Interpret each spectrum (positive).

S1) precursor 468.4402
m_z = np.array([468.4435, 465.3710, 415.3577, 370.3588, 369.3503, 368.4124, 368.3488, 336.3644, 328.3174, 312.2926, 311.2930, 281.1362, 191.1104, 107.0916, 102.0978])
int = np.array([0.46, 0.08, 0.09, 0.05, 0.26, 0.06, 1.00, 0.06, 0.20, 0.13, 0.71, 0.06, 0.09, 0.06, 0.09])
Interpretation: Composition C29H58NO3+; not identified further. This scan alone may not settle the call. RT 9.0 min.

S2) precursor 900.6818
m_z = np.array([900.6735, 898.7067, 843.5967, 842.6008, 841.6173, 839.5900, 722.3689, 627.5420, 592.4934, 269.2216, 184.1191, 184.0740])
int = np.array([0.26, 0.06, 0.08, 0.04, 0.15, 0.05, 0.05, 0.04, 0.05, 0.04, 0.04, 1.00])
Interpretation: Likely the lipid PC O-46:8 (C54H94NO7P, [M+H]+). This scan alone may not settle the call. RT 9.0 min.
Peak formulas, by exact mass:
m/z 627.5420 C41H71O4+
m/z 841.6173 C51H86O7P+ (C3H9N lost)

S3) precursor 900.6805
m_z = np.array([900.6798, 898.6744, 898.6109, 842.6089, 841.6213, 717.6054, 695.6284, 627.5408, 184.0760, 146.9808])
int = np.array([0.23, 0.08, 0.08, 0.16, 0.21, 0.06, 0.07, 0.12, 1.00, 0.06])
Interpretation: Tentatively the lipid PC O-46:8 (C54H94NO7P, [M+H]+). This scan alone may not settle the call. RT 9.0 min.
Peak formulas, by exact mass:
m/z 627.5408 C41H71O4+
m/z 841.6213 C51H86O7P+ (C3H9N lost)
m/z 842.6089 C50H85NO7P+ (C4H10 lost)

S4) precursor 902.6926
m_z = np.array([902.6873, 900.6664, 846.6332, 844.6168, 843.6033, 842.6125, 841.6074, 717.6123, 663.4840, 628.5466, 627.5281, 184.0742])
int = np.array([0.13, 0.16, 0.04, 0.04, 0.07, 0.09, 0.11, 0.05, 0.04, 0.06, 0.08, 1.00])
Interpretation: Tentatively the lipid PC O-46:7 (C54H96NO7P, [M+H]+). This scan alone may not settle the call. RT 9.1 min.
Peak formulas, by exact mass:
m/z 628.5466 C37H75NO4P+
m/z 663.4840 C39H68O6P+

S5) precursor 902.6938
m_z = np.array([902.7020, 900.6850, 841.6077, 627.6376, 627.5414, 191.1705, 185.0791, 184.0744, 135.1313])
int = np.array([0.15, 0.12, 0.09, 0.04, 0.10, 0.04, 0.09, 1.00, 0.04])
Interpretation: Best ion formula, uncertain: C54H97NO7P+. RT 9.1 min.
Peak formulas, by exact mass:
m/z 627.5414 C41H71O4+
m/z 627.6376 C40H83O4+
m/z 902.7020 C54H97NO7P+ precursor

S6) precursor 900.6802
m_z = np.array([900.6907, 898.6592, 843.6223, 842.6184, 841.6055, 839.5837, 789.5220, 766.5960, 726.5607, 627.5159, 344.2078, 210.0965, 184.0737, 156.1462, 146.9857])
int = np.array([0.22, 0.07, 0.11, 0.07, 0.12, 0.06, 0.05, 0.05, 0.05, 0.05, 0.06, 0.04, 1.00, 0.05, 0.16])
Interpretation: Tentatively the lipid PC 46:6 (C54H96NO8P, [M+H-H2O]+). This scan alone may not settle the call. RT 9.1 min.
Peak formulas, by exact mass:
m/z 146.9857 C4H4O4P+
m/z 627.5159 C37H72O5P+
m/z 726.5607 C45H77NO4P+ (C9H18O3 lost)
m/z 842.6184 C50H85NO7P+ (C4H10 lost)
m/z 900.6907 C54H95NO7P+ precursor

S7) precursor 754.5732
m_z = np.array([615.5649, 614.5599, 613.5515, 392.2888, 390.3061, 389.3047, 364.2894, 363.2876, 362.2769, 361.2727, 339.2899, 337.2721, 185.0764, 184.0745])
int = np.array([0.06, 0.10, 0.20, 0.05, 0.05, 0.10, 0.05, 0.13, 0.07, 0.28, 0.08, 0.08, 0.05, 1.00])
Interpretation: Best ion formula, uncertain: C43H81NO7P+. Class: Glycerophospholipids. RT 9.1 min.
Peak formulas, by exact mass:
m/z 339.2899 C21H39O3+
m/z 361.2727 C23H37O3+
m/z 389.3047 C25H41O3+

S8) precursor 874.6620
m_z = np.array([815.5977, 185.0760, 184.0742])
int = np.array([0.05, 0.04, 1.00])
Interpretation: Tentatively the lipid PC O-44:7 (C52H92NO7P, [M+H]+). This scan alone may not settle the call. RT 9.2 min.
Peak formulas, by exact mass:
m/z 815.5977 C49H84O7P+ (C3H9N lost)

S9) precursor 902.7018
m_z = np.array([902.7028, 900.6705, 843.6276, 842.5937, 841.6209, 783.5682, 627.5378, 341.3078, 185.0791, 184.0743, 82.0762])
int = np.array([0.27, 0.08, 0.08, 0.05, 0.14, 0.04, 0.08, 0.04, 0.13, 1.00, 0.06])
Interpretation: Best ion formula, uncertain: C54H97NO7P+. RT 9.2 min.
Peak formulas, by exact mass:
m/z 341.3078 C21H41O3+
m/z 627.5378 C41H71O4+
m/z 843.6276 C51H88O7P+ (C3H9N lost)
m/z 902.7028 C54H97NO7P+ precursor

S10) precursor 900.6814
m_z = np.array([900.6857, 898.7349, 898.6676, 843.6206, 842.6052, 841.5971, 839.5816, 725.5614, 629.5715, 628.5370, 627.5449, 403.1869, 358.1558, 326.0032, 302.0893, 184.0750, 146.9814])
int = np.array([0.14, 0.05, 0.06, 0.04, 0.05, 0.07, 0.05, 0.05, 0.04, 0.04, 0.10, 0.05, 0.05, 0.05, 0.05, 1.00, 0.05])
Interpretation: Tentatively the lipid PC O-46:8 (C54H94NO7P, [M+H]+). RT 9.3 min.
Peak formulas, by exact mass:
m/z 628.5370 C40H70NO4+
m/z 842.6052 C50H85NO7P+ (C4H10 lost)
m/z 900.6857 C54H95NO7P+ precursor

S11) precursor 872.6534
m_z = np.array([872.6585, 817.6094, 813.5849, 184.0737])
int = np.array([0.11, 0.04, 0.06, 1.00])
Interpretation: Tentatively the lipid PC O-44:8 (C52H90NO7P, [M+H]+). This scan alone may not settle the call. RT 9.3 min.
Peak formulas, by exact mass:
m/z 813.5849 C49H82O7P+ (C3H9N lost)
m/z 817.6094 C49H86O7P+ (C3H5N lost)
m/z 872.6585 C52H91NO7P+ precursor

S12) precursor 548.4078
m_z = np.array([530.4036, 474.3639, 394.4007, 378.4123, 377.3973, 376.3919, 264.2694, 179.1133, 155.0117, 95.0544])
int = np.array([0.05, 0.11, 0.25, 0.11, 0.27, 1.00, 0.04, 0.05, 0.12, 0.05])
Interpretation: Best ion formula, uncertain: C29H59NO6P+. This scan alone may not settle the call. RT 9.4 min.

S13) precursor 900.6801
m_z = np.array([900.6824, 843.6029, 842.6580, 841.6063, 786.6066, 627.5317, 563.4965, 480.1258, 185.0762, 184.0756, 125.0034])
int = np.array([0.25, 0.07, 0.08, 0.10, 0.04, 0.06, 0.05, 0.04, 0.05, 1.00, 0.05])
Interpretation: Tentatively the lipid PC O-46:8 (C54H94NO7P, [M+H]+). RT 9.4 min.

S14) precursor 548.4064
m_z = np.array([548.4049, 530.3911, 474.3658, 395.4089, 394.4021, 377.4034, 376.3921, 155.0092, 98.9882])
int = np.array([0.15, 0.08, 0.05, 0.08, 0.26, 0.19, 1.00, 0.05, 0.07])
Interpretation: Best ion formula, uncertain: C29H59NO6P+. This scan alone may not settle the call. RT 9.4 min.

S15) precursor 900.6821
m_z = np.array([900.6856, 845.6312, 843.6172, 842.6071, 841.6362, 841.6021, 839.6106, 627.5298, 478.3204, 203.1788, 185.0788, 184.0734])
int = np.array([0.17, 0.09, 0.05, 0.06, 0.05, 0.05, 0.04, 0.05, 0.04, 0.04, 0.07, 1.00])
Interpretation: Tentatively the lipid PC O-46:8 (C54H94NO7P, [M+H]+). RT 9.5 min.
Peak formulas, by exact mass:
m/z 203.1788 C15H23+
m/z 842.6071 C50H85NO7P+ (C4H10 lost)
m/z 900.6856 C54H95NO7P+ precursor

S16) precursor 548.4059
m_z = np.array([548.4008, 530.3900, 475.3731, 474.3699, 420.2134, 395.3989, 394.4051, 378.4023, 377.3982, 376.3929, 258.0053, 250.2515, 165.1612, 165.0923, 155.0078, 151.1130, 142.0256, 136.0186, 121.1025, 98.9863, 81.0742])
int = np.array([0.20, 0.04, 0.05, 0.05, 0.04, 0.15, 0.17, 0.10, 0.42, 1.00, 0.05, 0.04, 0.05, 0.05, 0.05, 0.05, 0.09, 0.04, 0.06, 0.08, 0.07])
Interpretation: Likely the lipid LPE O-24:2 (C29H58NO6P, [M+H]+). RT 9.5 min.
Peak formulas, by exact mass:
m/z 121.1025 C9H13+
m/z 151.1130 C10H15O+
m/z 165.0923 C10H13O2+
m/z 376.3929 C26H50N+ (C3H9O6P lost)
m/z 394.4051 C26H52NO+ (C3H7O5P lost)
m/z 474.3699 C26H53NO4P+ (C3H6O2 lost)

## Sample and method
Sample origin: Homo sapiens
Mass spectrometer: maXis
Study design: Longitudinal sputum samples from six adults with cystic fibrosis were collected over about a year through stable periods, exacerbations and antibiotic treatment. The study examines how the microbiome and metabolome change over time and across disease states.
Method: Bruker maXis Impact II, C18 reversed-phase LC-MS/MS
Material: sputum
Extract: ethyl acetate and methanol
Clinical group: cystic fibrosis
Study: Longitudinal CF Sputum Samples
Tags: Cystic Fibrosis
Repository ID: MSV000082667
